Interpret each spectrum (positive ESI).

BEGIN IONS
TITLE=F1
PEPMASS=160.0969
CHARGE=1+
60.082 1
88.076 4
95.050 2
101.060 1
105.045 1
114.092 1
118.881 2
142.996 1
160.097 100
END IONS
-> Neutral losses: CH2O2 to 114.092. Likely formula C7H13NO3 ([M+H]+, ion C7H14NO3+). Retention 9.2 min. Energy setting: 35.

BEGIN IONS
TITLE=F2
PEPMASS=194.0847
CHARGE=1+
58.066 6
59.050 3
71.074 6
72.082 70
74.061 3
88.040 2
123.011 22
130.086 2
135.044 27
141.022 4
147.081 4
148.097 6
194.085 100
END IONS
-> Best ion formula, uncertain: C7H16NO3S+. Retention 9.2 min. Energy setting: 35.

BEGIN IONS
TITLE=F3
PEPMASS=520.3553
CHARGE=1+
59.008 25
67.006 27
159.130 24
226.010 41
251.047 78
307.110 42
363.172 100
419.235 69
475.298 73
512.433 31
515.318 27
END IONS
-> Best ion formula, uncertain: C30H51NO4P+. Retention 9.3 min. Energy setting: 35.

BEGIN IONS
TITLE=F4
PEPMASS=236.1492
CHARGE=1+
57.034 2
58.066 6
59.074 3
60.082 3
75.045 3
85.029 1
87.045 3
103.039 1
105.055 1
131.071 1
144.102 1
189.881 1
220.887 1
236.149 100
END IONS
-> Likely C[N+](C)(C)C(CCOCC(O)CO)C(=O)[O-] (C10H21NO5, [M+H]+). Retention 9.3 min. Energy setting: 35.
Structure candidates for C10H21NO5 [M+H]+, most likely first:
C[N+](C)(C)C(CCOCC(O)CO)C(=O)[O-] 0.75
none of these 0.25

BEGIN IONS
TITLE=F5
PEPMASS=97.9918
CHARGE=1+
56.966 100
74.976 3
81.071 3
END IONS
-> Likely inorganic or metal-containing ion. Retention 9.3 min. Energy setting: 35.

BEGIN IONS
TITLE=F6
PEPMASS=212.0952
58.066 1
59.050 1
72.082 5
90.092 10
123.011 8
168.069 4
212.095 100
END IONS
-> The ion is C7H18NO4S+. Class: Organic sulfonic acids and derivatives. Retention 9.4 min. Energy setting: 35.
Structure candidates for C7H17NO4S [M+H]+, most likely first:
C[N+](C)(CCO)CCCS(=O)(=O)[O-] 0.30
none of these 0.70

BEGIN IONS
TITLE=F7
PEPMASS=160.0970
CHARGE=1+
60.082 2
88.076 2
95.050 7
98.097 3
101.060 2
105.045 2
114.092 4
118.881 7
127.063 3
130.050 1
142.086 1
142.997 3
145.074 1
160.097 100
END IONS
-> Neutral losses: H2O to 142.086, CH2O2 to 114.092. Likely formula C7H13NO3 ([M+H]+, ion C7H14NO3+). Class: Carboxylic acids and derivatives. Retention 9.4 min. Energy setting: 35.
Structure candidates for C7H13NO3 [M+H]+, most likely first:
Betonicine, C[N+]1(C)CC(O)CC1C(=O)[O-] 0.34
4-hydroxy-1-methylpiperidine-2-carboxylic acid, CN1CCC(O)CC1C(=O)O 0.06
1-ethyl-4-hydroxypyrrolidine-2-carboxylic acid, CCN1CC(O)CC1C(=O)O 0.04
none of these 0.56

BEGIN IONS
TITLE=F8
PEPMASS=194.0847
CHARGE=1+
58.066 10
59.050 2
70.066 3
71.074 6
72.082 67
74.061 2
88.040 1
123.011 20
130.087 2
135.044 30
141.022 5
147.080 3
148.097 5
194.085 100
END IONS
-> Best ion formula, uncertain: C7H16NO3S+. Retention 9.4 min. Energy setting: 35.

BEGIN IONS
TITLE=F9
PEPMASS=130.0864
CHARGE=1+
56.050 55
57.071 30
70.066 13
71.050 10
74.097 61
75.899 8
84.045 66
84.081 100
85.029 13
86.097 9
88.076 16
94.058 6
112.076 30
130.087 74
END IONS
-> Neutral losses: CH2O2 to 84.081, C2H6O to 84.045. Likely formula C6H11NO2 ([M+H]+, ion C6H12NO2+). This scan alone may not settle the call. The spectrum may be mixed. Retention 9.4 min. Energy setting: 35.

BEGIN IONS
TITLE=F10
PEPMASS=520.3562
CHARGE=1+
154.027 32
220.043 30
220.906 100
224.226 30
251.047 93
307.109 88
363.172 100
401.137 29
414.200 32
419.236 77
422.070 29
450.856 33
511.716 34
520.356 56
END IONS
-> Best ion formula, uncertain: C30H51NO4P+. This scan alone may not settle the call. Retention 9.5 min. Energy setting: 35.

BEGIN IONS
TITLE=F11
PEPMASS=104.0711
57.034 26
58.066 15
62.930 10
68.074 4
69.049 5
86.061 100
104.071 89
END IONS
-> Neutral losses: H2O to 86.061, CH2O2 to 58.066. Likely 3-aminoisobutanoic acid, CC(CN)C(=O)O (C4H9NO2, [M+H]+). Retention 9.5 min. Energy setting: 35.
Structure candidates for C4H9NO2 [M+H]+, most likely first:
3-aminoisobutanoic acid, CC(CN)C(=O)O 0.80
none of these 0.20

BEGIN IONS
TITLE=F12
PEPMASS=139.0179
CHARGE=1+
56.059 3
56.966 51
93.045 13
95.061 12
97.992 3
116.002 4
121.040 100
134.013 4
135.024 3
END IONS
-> Reads as calcium adduct ion (CaC4H7N2O+). This scan alone may not settle the call. Retention 9.5 min. Energy setting: 35.

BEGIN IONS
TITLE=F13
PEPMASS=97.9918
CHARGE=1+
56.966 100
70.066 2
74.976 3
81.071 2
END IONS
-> Likely inorganic or metal-containing ion. Retention 9.5 min. Energy setting: 35.

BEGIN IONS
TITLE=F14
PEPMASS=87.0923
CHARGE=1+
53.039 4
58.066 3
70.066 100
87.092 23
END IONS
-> Neutral losses: NH3 to 70.066. Likely formula C4H10N2 ([M+H]+, ion C4H11N2+). Retention 9.5 min. Energy setting: 35.
Structure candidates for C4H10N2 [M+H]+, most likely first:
2-methylprop-1-ene-1,1-diamine, CC(C)=C(N)N 0.11
1-imino-2-methylpropan-2-amine, CC(C)(N)C=N 0.04
but-3-ene-1,1-diamine, C=CCC(N)N 0.04
2-(methylideneamino)propan-2-amine, C=NC(C)(C)N 0.04
pyrrolidin-3-amine, NC1CCNC1 0.03
none of these 0.74

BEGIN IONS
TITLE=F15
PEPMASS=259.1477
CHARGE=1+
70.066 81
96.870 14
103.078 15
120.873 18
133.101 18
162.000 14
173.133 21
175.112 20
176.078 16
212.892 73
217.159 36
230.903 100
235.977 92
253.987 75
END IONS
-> Fragments with one fitting formula: 133.101 C10H13+. No formula scored well. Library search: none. Retention 9.5 min. Energy setting: 35.

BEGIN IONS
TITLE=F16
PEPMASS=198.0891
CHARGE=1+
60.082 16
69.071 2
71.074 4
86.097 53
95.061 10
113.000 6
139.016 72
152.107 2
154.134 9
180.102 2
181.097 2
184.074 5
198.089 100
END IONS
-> Neutral losses: C3H9N to 139.016. The ion is C6H17NO4P+. Retention 9.5 min. Energy setting: 35.
Structure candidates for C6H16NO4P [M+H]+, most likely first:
2-[hydroxy(methoxy)phosphoryl]oxyethyl-trimethylazanium, COP(=O)([O-])OCC[N+](C)(C)C 0.30
none of these 0.70

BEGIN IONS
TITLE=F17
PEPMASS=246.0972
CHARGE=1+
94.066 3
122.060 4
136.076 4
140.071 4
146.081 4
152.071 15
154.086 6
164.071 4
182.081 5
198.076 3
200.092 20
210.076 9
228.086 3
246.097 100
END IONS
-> Neutral losses: H2O to 228.086, 2 H2O to 210.076, CH2O2 to 200.092, CH2O2 + H2O to 182.081. [M+H]+ of C10H15NO6; best candidate, uncertain: Mycosporine glycine, COC1=C(NCC(=O)O)CC(O)(CO)CC1=O. Class: Carboxylic acids and derivatives. Retention 9.5 min. Energy setting: 35.
Structure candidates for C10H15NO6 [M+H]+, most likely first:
Mycosporine glycine, COC1=C(NCC(=O)O)CC(O)(CO)CC1=O 0.53
none of these 0.47

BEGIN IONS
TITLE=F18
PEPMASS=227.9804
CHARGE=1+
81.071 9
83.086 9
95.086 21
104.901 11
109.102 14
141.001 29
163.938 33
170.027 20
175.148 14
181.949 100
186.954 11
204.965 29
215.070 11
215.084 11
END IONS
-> No formula scored well. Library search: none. The spectrum may be mixed. Retention 9.5 min. Energy setting: 35.

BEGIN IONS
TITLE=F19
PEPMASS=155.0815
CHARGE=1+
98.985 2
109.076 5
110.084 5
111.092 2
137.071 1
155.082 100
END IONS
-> Neutral losses: H2O to 137.071, CO2 to 111.092, CH2O2 to 109.076. Likely formula C7H10N2O2 ([M+H]+, ion C7H11N2O2+). Retention 9.5 min. Energy setting: 35.
Structure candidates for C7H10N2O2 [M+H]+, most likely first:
2-(3,5-dimethylimidazol-4-yl)acetic acid, Cc1ncn(C)c1CC(=O)O 0.10
none of these 0.90

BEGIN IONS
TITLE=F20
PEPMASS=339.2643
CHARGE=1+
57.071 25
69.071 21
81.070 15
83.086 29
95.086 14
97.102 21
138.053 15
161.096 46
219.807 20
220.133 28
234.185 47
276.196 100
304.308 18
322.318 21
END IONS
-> Fragments with one fitting formula: 161.096 C11H13O+, 97.102 C7H13+, 95.086 C7H11+, 83.086 C6H11+, 81.070 C6H9+, 69.071 C5H9+. No formula scored well. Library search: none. Retention 9.6 min. Energy setting: 35.

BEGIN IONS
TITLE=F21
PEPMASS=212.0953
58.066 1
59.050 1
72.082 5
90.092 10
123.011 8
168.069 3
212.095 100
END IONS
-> The ion is C7H18NO4S+. Class: Organic sulfonic acids and derivatives. Retention 9.6 min. Energy setting: 35.
Structure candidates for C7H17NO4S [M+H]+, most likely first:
C[N+](C)(CCO)CCCS(=O)(=O)[O-] 0.30
none of these 0.70

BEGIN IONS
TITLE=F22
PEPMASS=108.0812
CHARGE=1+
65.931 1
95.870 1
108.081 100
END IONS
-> Best ion formula, uncertain: C7H10N+. May be an in-source fragment. Retention 9.6 min. Energy setting: 35.

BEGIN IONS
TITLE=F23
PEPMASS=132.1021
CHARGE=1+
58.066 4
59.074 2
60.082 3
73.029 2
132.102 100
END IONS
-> Neutral losses: C3H9N to 73.029. Likely Beta-alanine betaine, C[N+](C)(C)CCC(=O)[O-] or a close isomer (C6H13NO2, [M+H]+). Class: Organonitrogen compounds. Retention 9.6 min. Energy setting: 35.
Structure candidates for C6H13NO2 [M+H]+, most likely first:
Beta-alanine betaine, C[N+](C)(C)CCC(=O)[O-] 0.76
none of these 0.24

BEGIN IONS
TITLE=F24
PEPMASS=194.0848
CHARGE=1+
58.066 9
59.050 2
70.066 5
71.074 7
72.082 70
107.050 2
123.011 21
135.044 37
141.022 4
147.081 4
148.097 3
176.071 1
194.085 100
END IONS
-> Best ion formula, uncertain: C7H16NO3S+. Retention 9.6 min. Energy setting: 35.

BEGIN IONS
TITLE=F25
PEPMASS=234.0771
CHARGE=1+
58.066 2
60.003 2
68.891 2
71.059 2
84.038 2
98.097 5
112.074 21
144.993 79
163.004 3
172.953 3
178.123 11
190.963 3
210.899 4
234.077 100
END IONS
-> [M+Na]+ of C7H17NO4S; best candidate, uncertain: C[N+](C)(CCO)CCCS(=O)(=O)[O-]. Class: Organic sulfonic acids and derivatives. Retention 9.6 min. Energy setting: 35.
Structure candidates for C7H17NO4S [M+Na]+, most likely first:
C[N+](C)(CCO)CCCS(=O)(=O)[O-] 0.52
none of these 0.48

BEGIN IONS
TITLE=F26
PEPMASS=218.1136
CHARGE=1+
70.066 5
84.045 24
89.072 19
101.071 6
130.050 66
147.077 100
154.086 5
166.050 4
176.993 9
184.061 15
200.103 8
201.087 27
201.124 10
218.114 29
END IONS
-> Neutral losses: NH3 to 201.087, C5H7NO3 to 89.072. Tentatively Alanyl-l-glutamine, CC(N)C(=O)NC(CCC(N)=O)C(=O)O or a related isomer (C8H15N3O4, [M+H]+). Class: Carboxylic acids and derivatives. Retention 9.7 min. Energy setting: 35.
Structure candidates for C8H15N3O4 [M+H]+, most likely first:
Alanyl-l-glutamine, CC(N)C(=O)NC(CCC(N)=O)C(=O)O 0.64
none of these 0.36

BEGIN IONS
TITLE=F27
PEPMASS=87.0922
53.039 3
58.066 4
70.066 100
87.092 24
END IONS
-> Neutral losses: NH3 to 70.066. Likely formula C4H10N2 ([M+H]+, ion C4H11N2+). Retention 9.7 min. Energy setting: 35.
Structure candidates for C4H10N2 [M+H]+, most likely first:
2-methylprop-1-ene-1,1-diamine, CC(C)=C(N)N 0.11
1-imino-2-methylpropan-2-amine, CC(C)(N)C=N 0.04
but-3-ene-1,1-diamine, C=CCC(N)N 0.04
2-(methylideneamino)propan-2-amine, C=NC(C)(C)N 0.04
pyrrolidin-3-amine, NC1CCNC1 0.03
none of these 0.74

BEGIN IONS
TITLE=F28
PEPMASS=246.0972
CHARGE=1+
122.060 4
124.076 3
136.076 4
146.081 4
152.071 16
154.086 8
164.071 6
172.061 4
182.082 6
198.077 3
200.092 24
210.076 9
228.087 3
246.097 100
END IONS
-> Neutral losses: H2O to 228.087, 2 H2O to 210.076, CH2O2 to 200.092, CH2O2 + H2O to 182.082. [M+H]+ of C10H15NO6; best candidate, uncertain: Mycosporine glycine, COC1=C(NCC(=O)O)CC(O)(CO)CC1=O. Class: Carboxylic acids and derivatives. Retention 9.7 min. Energy setting: 35.
Structure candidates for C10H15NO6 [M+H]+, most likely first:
Mycosporine glycine, COC1=C(NCC(=O)O)CC(O)(CO)CC1=O 0.53
none of these 0.47

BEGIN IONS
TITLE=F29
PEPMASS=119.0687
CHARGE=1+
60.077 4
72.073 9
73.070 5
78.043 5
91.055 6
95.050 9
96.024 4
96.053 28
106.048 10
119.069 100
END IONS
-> Best ion formula, uncertain: C8H8N+. What was isolated is the M+1 isotope of that ion. Retention 9.7 min. Energy setting: 35.

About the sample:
Acquired on: Q Exactive
Setting: Puget Sound seawater, 8 m depth, summer
Dose: 90 nM
Time: 12 hours
Method: HILIC positive mode DDA
Treatment: 13C7,15N-labelled homarine
Latitude and longitude as deposited: 48.15 N, 123.01 W
Material: marine particulate matter on filter
Dataset: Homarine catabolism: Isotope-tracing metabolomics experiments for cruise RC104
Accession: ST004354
